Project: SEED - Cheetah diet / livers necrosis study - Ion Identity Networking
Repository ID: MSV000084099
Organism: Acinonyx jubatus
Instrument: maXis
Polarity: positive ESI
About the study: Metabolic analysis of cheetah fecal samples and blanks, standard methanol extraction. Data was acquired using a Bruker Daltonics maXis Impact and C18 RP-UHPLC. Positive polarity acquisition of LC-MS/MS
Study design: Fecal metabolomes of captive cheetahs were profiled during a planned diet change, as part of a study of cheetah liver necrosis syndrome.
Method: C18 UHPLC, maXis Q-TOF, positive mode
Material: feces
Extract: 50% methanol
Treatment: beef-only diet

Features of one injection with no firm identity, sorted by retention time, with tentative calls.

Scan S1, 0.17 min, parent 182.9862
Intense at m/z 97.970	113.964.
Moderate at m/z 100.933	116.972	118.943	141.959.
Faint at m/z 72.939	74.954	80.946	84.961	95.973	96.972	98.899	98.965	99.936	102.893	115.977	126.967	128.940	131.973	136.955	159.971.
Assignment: Likely inorganic or metal-containing ion.

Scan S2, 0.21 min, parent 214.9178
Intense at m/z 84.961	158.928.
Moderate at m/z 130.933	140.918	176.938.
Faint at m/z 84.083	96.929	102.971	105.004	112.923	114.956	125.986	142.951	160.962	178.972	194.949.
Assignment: Likely inorganic or metal-containing ion.

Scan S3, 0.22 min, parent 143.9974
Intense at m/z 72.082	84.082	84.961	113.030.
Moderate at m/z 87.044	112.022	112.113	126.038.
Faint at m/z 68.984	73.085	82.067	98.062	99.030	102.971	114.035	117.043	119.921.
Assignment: No annotation.
